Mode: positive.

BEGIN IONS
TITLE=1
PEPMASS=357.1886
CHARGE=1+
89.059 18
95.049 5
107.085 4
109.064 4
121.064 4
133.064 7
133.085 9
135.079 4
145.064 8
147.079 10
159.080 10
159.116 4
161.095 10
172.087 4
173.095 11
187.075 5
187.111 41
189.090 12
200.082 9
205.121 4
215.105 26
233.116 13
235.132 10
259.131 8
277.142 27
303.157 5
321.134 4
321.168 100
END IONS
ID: Ion formula probably C18H29O7+. This ion alone may not settle the call. Estimated probability 0.89. Eluted at 329 s.
Peaks: 321.168 C18H25O5+ (2 H2O lost) | 303.157 C18H23O4+ (3 H2O lost) | 277.142 C16H21O4+ (C2H8O3 lost) | 259.131 C16H19O3+ (C2H10O4 lost) | 235.132 C14H19O3+ | 205.121 C13H17O2+ | 189.090 C12H13O2+ | 187.111 C13H15O+ | 187.075 C12H11O2+ | 173.095 C12H13O+ | 161.095 C11H13O+ | 159.080 C11H11O+ | 147.079 C10H11O+ | 145.064 C10H9O+ | 133.085 C6H13O3+ | 133.064 C9H9O+ | 121.064 C8H9O+ | 109.064 C7H9O+ | 95.049 C6H7O+ | 89.059 C4H9O2+

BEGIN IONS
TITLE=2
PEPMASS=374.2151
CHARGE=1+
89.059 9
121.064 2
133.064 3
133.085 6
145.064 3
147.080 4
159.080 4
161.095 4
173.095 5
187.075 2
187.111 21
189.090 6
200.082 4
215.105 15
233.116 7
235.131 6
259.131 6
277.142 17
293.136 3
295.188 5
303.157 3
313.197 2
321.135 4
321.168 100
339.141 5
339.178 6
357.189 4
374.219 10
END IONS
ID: C18H32NO7+; most likely C18H28O7 as [M+NH4]+. No structure assigned. Estimated probability 0.86. Eluted at 330 s.
Peaks: 339.178 C18H27O6+ (H2O + NH3 lost) | 321.168 C18H25O5+ (2 H2O + NH3 lost) | 295.188 C17H27O4+ (CH5NO3 lost) | 277.142 C16H21O4+ (C2H11NO3 lost) | 259.131 C16H19O3+ | 189.090 C12H13O2+ | 187.111 C13H15O+ | 173.095 C12H13O+ | 161.095 C11H13O+ | 133.085 C6H13O3+ | 89.059 C4H9O2+

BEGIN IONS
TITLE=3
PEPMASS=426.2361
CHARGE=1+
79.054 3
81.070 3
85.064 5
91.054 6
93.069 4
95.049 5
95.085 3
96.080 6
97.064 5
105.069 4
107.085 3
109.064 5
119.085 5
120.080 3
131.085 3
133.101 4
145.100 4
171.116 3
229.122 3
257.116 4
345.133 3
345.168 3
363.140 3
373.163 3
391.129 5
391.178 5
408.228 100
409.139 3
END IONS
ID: C24H32N3O4+; most likely C24H31N3O4 as [M+H]+. No structure assigned. Eluted at 330 s.

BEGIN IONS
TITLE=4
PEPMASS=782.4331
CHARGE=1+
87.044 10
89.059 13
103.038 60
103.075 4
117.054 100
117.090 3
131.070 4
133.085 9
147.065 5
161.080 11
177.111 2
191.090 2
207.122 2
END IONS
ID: Tentatively COC(=O)COCCOCCOCCOCCOCCOCCOCCOCCOCCOCCOCCOCCOCCOCCOCC(=O)O (C33H64O19, [M+NH4]+). Likely class: Carboxylic acids and derivatives. Estimated probability 0.66. Eluted at 333 s.
Possible structures for C33H64O19 [M+NH4]+ (probability): COC(=O)COCCOCCOCCOCCOCCOCCOCCOCCOCCOCCOCCOCCOCCOCCOCC(=O)O, p=0.66 | none of these, p=0.34
Peaks: 161.080 C7H13O4+ | 147.065 C6H11O4+ | 133.085 C6H13O3+ | 131.070 C6H11O3+ | 117.054 C5H9O3+ | 103.038 C4H7O3+ | 89.059 C4H9O2+ | 87.044 C4H7O2+

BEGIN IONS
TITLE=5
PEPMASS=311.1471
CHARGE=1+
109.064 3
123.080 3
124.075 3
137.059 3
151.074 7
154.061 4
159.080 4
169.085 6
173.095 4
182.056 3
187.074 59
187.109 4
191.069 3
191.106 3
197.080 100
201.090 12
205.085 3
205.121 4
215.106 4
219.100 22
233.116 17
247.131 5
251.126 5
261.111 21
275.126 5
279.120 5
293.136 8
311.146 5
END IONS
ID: [M+H]+ of C16H22O6; a weak lead is COC1=C(OC)C(=O)C(CCC(C)CCC(=O)O)=C(C)C1=O or something close to it. Estimated probability 0.50. Eluted at 335 s.
Possible structures for C16H22O6 [M+H]+ (probability): COC1=C(OC)C(=O)C(CCC(C)CCC(=O)O)=C(C)C1=O, p=0.21 | none of these, p=0.79
Peaks: 311.146 precursor | 293.136 C16H21O5+ (H2O lost) | 279.120 C15H19O5+ (CH4O lost) | 275.126 C16H19O4+ (2 H2O lost) | 261.111 C15H17O4+ (CH6O2 lost) | 251.126 C14H19O4+ (C2H4O2 lost) | 247.131 C15H19O3+ (CH2O2 + H2O lost) | 233.116 C14H17O3+ (C2H6O3 lost) | 219.100 C13H15O3+ (C3H8O3 lost) | 201.090 C13H13O2+ | 197.080 C10H13O4+ | 173.095 C12H13O+ | 169.085 C9H13O3+ | 159.080 C11H11O+ | 151.074 C9H11O2+

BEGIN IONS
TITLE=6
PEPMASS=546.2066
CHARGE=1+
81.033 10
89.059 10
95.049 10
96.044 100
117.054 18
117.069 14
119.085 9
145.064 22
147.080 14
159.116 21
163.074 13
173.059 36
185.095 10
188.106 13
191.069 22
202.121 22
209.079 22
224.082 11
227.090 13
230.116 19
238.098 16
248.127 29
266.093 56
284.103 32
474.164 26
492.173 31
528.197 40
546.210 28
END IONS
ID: Neutral losses: H2O to 528.197. Fragments with one fitting formula: 159.116 C12H15+, 119.085 C9H11+, 117.069 C9H9+, 117.054 C5H9O3+, 96.044 C5H6NO+, 95.049 C6H7O+, 89.059 C4H9O2+, 81.033 C5H5O+. Tentative formulas, best first: C29H33NNaO8+ (96% of fragment height); C24H37NO11P+ (100% of fragment height). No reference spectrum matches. Eluted at 336 s.

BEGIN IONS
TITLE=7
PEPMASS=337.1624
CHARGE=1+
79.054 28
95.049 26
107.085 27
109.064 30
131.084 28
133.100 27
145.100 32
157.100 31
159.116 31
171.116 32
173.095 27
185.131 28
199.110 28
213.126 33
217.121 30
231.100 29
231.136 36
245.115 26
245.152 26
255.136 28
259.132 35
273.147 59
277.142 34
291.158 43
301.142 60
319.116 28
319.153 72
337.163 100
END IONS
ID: The ion is C18H25O6+. Estimated probability 1.00. Eluted at 339 s.
Peaks: 337.163 precursor | 301.142 C18H21O4+ (2 H2O lost) | 291.158 C17H23O4+ (CH2O2 lost) | 277.142 C16H21O4+ (C2H4O2 lost) | 273.147 C17H21O3+ (CH2O2 + H2O lost) | 259.132 C16H19O3+ (C2H6O3 lost) | 255.136 C17H19O2+ (CH6O4 lost) | 245.152 C16H21O2+ (C2H4O4 lost) | 245.115 C15H17O3+ (C3H8O3 lost) | 231.136 C15H19O2+ | 231.100 C14H15O3+ | 217.121 C14H17O2+ | 213.126 C15H17O+ | 199.110 C14H15O+ | 185.131 C14H17+ | 173.095 C12H13O+ | 171.116 C13H15+ | 159.116 C12H15+ | 157.100 C12H13+ | 145.100 C11H13+ | 133.100 C10H13+ | 131.084 C10H11+ | 109.064 C7H9O+ | 107.085 C8H11+ | 95.049 C6H7O+ | 79.054 C6H7+

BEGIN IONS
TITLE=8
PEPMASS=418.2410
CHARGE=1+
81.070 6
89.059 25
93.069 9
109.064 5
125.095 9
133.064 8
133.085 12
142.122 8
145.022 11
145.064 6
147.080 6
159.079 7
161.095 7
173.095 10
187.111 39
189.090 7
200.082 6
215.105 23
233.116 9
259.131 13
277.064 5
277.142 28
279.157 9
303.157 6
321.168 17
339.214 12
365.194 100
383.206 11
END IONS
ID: Ion formula probably C20H36NO8+. Estimated probability 0.53. Eluted at 341 s.
Peaks: 365.194 C20H29O6+ (2 H2O + NH3 lost) | 339.214 C19H31O5+ (CH5NO3 lost) | 321.168 C18H25O5+ (C2H11NO3 lost) | 303.157 C18H23O4+ | 215.105 C14H15O2+ | 189.090 C12H13O2+ | 187.111 C13H15O+ | 173.095 C12H13O+ | 161.095 C11H13O+ | 159.079 C11H11O+ | 147.080 C10H11O+ | 145.064 C10H9O+ | 133.085 C6H13O3+ | 133.064 C9H9O+ | 125.095 C8H13O+ | 109.064 C7H9O+ | 93.069 C7H9+ | 89.059 C4H9O2+ | 81.070 C6H9+

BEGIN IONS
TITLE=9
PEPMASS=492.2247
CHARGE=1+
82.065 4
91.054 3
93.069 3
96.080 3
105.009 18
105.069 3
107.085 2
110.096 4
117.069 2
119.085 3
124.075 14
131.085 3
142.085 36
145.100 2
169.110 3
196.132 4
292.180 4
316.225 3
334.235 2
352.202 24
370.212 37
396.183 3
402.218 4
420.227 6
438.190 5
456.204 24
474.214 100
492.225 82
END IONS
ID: Neutral losses: H2O to 474.214, 2 H2O to 456.204. Fragments with one fitting formula: 142.085 C7H12NO2+, 124.075 C7H10NO+. No formula scored well. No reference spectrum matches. Eluted at 342 s.

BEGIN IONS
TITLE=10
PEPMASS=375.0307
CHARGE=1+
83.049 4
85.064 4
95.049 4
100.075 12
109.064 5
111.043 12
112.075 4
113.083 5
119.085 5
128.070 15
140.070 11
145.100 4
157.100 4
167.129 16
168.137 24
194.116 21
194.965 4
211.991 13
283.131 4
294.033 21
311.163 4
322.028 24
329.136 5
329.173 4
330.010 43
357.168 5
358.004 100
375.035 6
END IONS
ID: Neutral losses: NH3 to 358.004, CH3NO to 330.010. Fragments with one fitting formula: 168.137 C10H18NO+, 140.070 C7H10NO2+, 128.070 C6H10NO2+, 119.085 C9H11+, 111.043 C6H7O2+, 100.075 C5H10NO+. Tentative formulas, best first: C11H12N4O9P+ (68% of fragment height); C15H17Cl2N2O3S+ (88% of fragment height). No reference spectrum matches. Eluted at 344 s.

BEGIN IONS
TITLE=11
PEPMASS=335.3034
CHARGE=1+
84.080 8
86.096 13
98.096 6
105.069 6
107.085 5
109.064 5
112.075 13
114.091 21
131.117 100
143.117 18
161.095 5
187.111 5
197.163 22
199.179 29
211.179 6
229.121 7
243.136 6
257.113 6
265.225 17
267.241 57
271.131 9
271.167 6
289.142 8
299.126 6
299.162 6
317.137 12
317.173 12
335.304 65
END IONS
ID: C21H39N2O+; most likely C21H38N2O as [M+H]+. No structure assigned. Estimated probability 0.81. Eluted at 345 s.
Possible structures for C21H38N2O [M+H]+ (probability): CC(=O)NCCCCN(CC=C(C)C)CC=C(C)CCC=C(C)C (in silico), p=0.15 | none of these, p=0.85
Peaks: 335.304 precursor | 267.241 C16H31N2O+ (C5H8 lost) | 265.225 C16H29N2O+ (C5H10 lost) | 211.179 C12H23N2O+ | 199.179 C11H23N2O+ | 197.163 C11H21N2O+ | 161.095 C11H13O+ | 143.117 C7H15N2O+ | 131.117 C6H15N2O+ | 114.091 C6H12NO+ | 112.075 C6H10NO+ | 109.064 C7H9O+ | 107.085 C8H11+ | 105.069 C8H9+ | 98.096 C6H12N+ | 86.096 C5H12N+ | 84.080 C5H10N+

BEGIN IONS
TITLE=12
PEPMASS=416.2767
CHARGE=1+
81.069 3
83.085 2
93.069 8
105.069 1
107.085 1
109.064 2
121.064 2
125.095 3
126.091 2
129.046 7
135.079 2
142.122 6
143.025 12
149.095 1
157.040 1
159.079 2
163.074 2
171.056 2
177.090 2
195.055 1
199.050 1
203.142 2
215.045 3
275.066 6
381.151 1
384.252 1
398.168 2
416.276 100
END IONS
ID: C25H38NO4+; most likely C25H37NO4 as [M+H]+. No structure assigned. Estimated probability 0.72. Eluted at 346 s.
Peaks: 416.276 precursor | 203.142 C14H19O+ | 177.090 C11H13O2+ | 163.074 C10H11O2+ | 159.079 C11H11O+ | 149.095 C10H13O+ | 142.122 C8H16NO+ | 135.079 C9H11O+ | 126.091 C7H12NO+ | 125.095 C8H13O+ | 121.064 C8H9O+ | 109.064 C7H9O+ | 107.085 C8H11+ | 105.069 C8H9+ | 93.069 C7H9+ | 83.085 C6H11+ | 81.069 C6H9+

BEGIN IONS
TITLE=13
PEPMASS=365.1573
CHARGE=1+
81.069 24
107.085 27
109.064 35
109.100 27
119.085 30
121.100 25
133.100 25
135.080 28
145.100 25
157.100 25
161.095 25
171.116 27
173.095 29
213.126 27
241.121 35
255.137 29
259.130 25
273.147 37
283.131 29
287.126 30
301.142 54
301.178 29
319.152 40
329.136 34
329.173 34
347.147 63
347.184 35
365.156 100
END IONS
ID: C19H25O7+; most likely C19H24O7 as [M+H]+. No structure assigned. Estimated probability 0.87. Eluted at 346 s.
Peaks: 365.156 precursor | 347.147 C19H23O6+ (H2O lost) | 329.136 C19H21O5+ (2 H2O lost) | 319.152 C18H23O5+ (CH2O2 lost) | 301.142 C18H21O4+ (CH2O2 + H2O lost) | 287.126 C17H19O4+ (C2H6O3 lost) | 283.131 C18H19O3+ (CH6O4 lost) | 273.147 C17H21O3+ (C2H4O4 lost) | 259.130 C16H19O3+ | 255.137 C17H19O2+ | 241.121 C16H17O2+ | 213.126 C15H17O+ | 173.095 C12H13O+ | 171.116 C13H15+ | 161.095 C11H13O+ | 157.100 C12H13+ | 145.100 C11H13+ | 135.080 C9H11O+ | 133.100 C10H13+ | 121.100 C9H13+ | 119.085 C9H11+ | 109.100 C8H13+ | 109.064 C7H9O+ | 107.085 C8H11+ | 81.069 C6H9+

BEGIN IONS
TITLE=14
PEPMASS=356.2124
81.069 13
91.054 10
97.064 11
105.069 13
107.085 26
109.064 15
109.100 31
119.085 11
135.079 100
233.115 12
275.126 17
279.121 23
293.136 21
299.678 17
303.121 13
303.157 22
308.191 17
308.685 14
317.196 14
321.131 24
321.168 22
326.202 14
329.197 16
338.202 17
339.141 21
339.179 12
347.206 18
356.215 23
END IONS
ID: Neutral losses: H2O to 338.202, CH2O to 326.202. Fragments with one fitting formula: 135.079 C9H11O+, 119.085 C9H11+, 109.100 C8H13+, 109.064 C7H9O+, 107.085 C8H11+, 105.069 C8H9+, 97.064 C6H9O+, 91.054 C7H7+, 81.069 C6H9+. No formula scored well. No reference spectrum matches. Eluted at 347 s.

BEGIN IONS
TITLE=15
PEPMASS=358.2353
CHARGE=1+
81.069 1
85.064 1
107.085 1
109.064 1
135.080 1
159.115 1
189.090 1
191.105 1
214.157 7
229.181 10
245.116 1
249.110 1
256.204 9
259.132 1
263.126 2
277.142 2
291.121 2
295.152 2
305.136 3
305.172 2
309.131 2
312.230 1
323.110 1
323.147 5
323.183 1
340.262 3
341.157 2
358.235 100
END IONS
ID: Ion formula probably C22H32NO3+. Estimated probability 0.64. Eluted at 348 s.
Peaks: 358.235 precursor | 312.230 C21H30NO+ (CH2O2 lost) | 259.132 C16H19O3+ (C6H13N lost) | 256.204 C18H26N+ | 245.116 C15H17O3+ | 229.181 C16H23N+• | 214.157 C15H20N+ | 191.105 C12H15O2+ | 189.090 C12H13O2+ | 159.115 C12H15+ | 135.080 C9H11O+ | 109.064 C7H9O+ | 107.085 C8H11+ | 85.064 C5H9O+ | 81.069 C6H9+

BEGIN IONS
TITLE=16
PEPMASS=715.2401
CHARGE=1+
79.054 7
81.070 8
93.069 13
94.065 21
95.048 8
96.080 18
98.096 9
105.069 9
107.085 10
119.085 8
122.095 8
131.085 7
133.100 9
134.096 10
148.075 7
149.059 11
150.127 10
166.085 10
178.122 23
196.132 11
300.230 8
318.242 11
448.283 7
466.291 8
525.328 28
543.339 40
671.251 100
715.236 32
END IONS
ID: Neutral losses: CO2 to 671.251. Fragments with one fitting formula: 166.085 C9H12NO2+, 150.127 C10H16N+, 134.096 C9H12N+, 133.100 C10H13+, 131.085 C10H11+, 122.095 C8H12N+, 119.085 C9H11+, 107.085 C8H11+, 105.069 C8H9+, 98.096 C6H12N+, 96.080 C6H10N+, 95.048 C6H7O+, 94.065 C6H8N+, 93.069 C7H9+, 81.070 C6H9+, 79.054 C6H7+. No formula scored well. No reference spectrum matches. Eluted at 348 s.

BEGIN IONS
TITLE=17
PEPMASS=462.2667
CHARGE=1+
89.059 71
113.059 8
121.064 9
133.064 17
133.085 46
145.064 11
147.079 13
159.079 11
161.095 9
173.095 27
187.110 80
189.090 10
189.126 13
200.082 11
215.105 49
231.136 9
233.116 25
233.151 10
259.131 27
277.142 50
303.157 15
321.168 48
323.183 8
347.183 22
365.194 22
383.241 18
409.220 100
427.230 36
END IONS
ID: Ion formula probably C22H40NO9+. Estimated probability 0.56. Eluted at 349 s.
Peaks: 427.230 C22H35O8+ (H2O + NH3 lost) | 409.220 C22H33O7+ (2 H2O + NH3 lost) | 383.241 C21H35O6+ (CH5NO3 lost) | 365.194 C20H29O6+ (C2H11NO3 lost) | 347.183 C20H27O5+ | 233.151 C15H21O2+ | 233.116 C14H17O3+ | 231.136 C15H19O2+ | 215.105 C14H15O2+ | 200.082 C13H12O2+• | 189.126 C13H17O+ | 189.090 C12H13O2+ | 187.110 C13H15O+ | 173.095 C12H13O+ | 161.095 C11H13O+ | 159.079 C11H11O+ | 147.079 C10H11O+ | 145.064 C10H9O+ | 133.085 C6H13O3+ | 133.064 C9H9O+ | 121.064 C8H9O+ | 113.059 C6H9O2+ | 89.059 C4H9O2+

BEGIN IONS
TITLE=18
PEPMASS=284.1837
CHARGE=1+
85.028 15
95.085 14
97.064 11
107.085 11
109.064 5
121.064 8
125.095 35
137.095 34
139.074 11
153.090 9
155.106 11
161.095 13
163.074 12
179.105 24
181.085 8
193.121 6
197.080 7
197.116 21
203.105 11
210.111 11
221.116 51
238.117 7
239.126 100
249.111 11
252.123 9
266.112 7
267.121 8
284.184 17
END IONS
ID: Ion formula probably C15H26NO4+. This ion alone may not settle the call. Estimated probability 0.89. Eluted at 352 s.
Peaks: 284.184 precursor | 239.126 C13H19O4+ (C2H7N lost) | 221.116 C13H17O3+ (C2H9NO lost) | 210.111 C11H16NO3+ (C4H10O lost) | 203.105 C13H15O2+ (C2H11NO2 lost) | 197.116 C11H17O3+ (C4H9NO lost) | 197.080 C10H13O4+ (C5H13N lost) | 193.121 C12H17O2+ (C3H9NO2 lost) | 181.085 C10H13O3+ | 179.105 C11H15O2+ | 155.106 C9H15O2+ | 153.090 C9H13O2+ | 139.074 C8H11O2+ | 137.095 C9H13O+ | 125.095 C8H13O+ | 121.064 C8H9O+ | 109.064 C7H9O+ | 107.085 C8H11+ | 97.064 C6H9O+ | 95.085 C7H11+ | 85.028 C4H5O2+

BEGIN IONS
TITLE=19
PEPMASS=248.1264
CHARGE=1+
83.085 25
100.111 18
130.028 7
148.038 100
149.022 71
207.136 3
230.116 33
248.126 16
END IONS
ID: Likely 2-(cyclohexylcarbamoyl)benzoic acid, O=C(O)c1ccccc1C(=O)NC1CCCCC1 (C14H17NO3, [M+H]+). Likely class: Benzene and substituted derivatives. Estimated probability 0.76. Eluted at 353 s.
Possible structures for C14H17NO3 [M+H]+ (probability): 2-(cyclohexylcarbamoyl)benzoic acid, O=C(O)c1ccccc1C(=O)NC1CCCCC1, p=0.76 | none of these, p=0.24
Peaks: 248.126 precursor | 230.116 C14H16NO2+ (H2O lost) | 149.022 C8H5O3+ (C6H13N lost) | 148.038 C8H6NO2+ | 100.111 C6H14N+ | 83.085 C6H11+

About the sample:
Source given for the study: environmental samples
Mass spectrometer: Q Exactive
Sample metadata: setting: BEAST 2018 mesocosm experiment; extract: PPL solid-phase extraction; material: seawater dissolved organic matter; bloom: 3
Data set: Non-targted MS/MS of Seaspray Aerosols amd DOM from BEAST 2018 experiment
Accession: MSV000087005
